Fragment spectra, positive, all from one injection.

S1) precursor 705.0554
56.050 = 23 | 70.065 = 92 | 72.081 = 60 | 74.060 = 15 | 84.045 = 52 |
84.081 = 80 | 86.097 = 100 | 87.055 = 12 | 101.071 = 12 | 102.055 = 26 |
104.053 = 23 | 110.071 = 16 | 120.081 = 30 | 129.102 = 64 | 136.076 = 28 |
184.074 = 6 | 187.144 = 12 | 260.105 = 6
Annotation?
By mass alone: 136.076 C8H10NO+, 129.102 C6H13N2O+, 120.081 C8H10N+, 110.071 C5H8N3+, 102.055 C4H8NO2+, 101.071 C4H9N2O+, 87.055 C3H7N2O+, 86.097 C5H12N+, 84.081 C5H10N+, 84.045 C4H6NO+, 74.060 C3H8NO+, 72.081 C4H10N+, 70.065 C4H8N+, 56.050 C3H6N+. Retention 5.6 min.

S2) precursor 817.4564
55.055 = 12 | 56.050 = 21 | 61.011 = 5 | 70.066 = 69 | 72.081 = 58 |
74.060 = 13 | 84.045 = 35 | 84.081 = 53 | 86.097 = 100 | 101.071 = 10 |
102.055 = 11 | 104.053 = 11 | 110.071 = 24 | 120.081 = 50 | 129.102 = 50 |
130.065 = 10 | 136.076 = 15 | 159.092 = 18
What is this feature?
By mass alone: 159.092 C10H11N2+, 136.076 C8H10NO+, 130.065 C9H8N+, 129.102 C6H13N2O+, 120.081 C8H10N+, 110.071 C5H8N3+, 102.055 C4H8NO2+, 101.071 C4H9N2O+, 86.097 C5H12N+, 84.081 C5H10N+, 84.045 C4H6NO+, 74.060 C3H8NO+, 72.081 C4H10N+, 70.066 C4H8N+, 56.050 C3H6N+, 55.055 C4H7+. Retention 5.7 min.

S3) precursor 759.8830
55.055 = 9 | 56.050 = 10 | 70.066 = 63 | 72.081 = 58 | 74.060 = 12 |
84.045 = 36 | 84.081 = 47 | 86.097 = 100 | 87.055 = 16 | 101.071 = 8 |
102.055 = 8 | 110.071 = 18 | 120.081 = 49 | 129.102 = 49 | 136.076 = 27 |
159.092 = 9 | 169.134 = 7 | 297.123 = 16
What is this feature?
By mass alone: 159.092 C10H11N2+, 136.076 C8H10NO+, 129.102 C6H13N2O+, 120.081 C8H10N+, 110.071 C5H8N3+, 102.055 C4H8NO2+, 101.071 C4H9N2O+, 87.055 C3H7N2O+, 86.097 C5H12N+, 84.081 C5H10N+, 84.045 C4H6NO+, 74.060 C3H8NO+, 72.081 C4H10N+, 70.066 C4H8N+, 56.050 C3H6N+, 55.055 C4H7+. Retention 5.3 min.

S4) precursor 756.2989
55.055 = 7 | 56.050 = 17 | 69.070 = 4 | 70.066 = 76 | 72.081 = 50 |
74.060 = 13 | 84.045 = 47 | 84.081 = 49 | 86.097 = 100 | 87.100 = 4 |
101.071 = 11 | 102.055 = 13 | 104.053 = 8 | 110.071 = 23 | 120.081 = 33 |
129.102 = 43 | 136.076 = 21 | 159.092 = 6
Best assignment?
Ranked ion formulas (unconfirmed): C25H50N5O21+, score 0.15. By mass alone: 159.092 C10H11N2+, 136.076 C8H10NO+, 129.102 C6H13N2O+, 120.081 C8H10N+, 110.071 C5H8N3+, 102.055 C4H8NO2+, 101.071 C4H9N2O+, 86.097 C5H12N+, 84.081 C5H10N+, 84.045 C4H6NO+, 74.060 C3H8NO+, 72.081 C4H10N+, 70.066 C4H8N+, 56.050 C3H6N+, 55.055 C4H7+. Retention 5.6 min.

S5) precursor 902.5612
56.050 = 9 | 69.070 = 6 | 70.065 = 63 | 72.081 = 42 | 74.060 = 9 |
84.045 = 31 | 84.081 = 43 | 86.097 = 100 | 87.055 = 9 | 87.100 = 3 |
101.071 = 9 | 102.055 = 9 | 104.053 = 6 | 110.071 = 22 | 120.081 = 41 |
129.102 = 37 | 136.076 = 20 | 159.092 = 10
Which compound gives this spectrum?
By mass alone: 159.092 C10H11N2+, 136.076 C8H10NO+, 129.102 C6H13N2O+, 120.081 C8H10N+, 110.071 C5H8N3+, 102.055 C4H8NO2+, 101.071 C4H9N2O+, 87.055 C3H7N2O+, 86.097 C5H12N+, 84.081 C5H10N+, 84.045 C4H6NO+, 74.060 C3H8NO+, 72.081 C4H10N+, 70.065 C4H8N+, 69.070 C5H9+, 56.050 C3H6N+. Retention 5.5 min.

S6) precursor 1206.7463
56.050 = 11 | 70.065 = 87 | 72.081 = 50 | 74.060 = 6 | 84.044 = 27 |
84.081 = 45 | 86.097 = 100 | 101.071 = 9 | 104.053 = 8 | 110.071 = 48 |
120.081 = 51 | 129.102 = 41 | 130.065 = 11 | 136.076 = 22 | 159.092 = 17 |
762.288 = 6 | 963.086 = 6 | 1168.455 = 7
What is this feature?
By mass alone: 159.092 C10H11N2+, 136.076 C8H10NO+, 130.065 C9H8N+, 129.102 C6H13N2O+, 120.081 C8H10N+, 110.071 C5H8N3+, 101.071 C4H9N2O+, 86.097 C5H12N+, 84.081 C5H10N+, 84.044 C4H6NO+, 74.060 C3H8NO+, 72.081 C4H10N+, 70.065 C4H8N+, 56.050 C3H6N+. Retention 5.7 min.

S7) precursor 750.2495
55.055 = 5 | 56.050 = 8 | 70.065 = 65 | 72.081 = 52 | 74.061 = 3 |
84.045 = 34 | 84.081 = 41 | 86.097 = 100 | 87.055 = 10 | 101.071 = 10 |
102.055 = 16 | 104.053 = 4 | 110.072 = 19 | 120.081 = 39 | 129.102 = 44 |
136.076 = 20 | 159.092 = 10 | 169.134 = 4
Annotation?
By mass alone: 159.092 C10H11N2+, 136.076 C8H10NO+, 129.102 C6H13N2O+, 120.081 C8H10N+, 102.055 C4H8NO2+, 101.071 C4H9N2O+, 87.055 C3H7N2O+, 86.097 C5H12N+, 84.081 C5H10N+, 84.045 C4H6NO+, 72.081 C4H10N+, 70.065 C4H8N+, 56.050 C3H6N+, 55.055 C4H7+. Retention 5.3 min.

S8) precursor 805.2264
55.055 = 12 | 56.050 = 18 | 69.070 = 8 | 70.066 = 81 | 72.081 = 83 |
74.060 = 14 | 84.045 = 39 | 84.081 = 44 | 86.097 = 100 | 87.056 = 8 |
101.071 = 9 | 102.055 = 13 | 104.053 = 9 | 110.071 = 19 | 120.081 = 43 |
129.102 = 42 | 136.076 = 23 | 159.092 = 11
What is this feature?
By mass alone: 159.092 C10H11N2+, 136.076 C8H10NO+, 129.102 C6H13N2O+, 120.081 C8H10N+, 110.071 C5H8N3+, 102.055 C4H8NO2+, 101.071 C4H9N2O+, 87.056 C3H7N2O+, 86.097 C5H12N+, 84.081 C5H10N+, 84.045 C4H6NO+, 74.060 C3H8NO+, 72.081 C4H10N+, 70.066 C4H8N+, 69.070 C5H9+, 56.050 C3H6N+, 55.055 C4H7+. Retention 5.6 min.
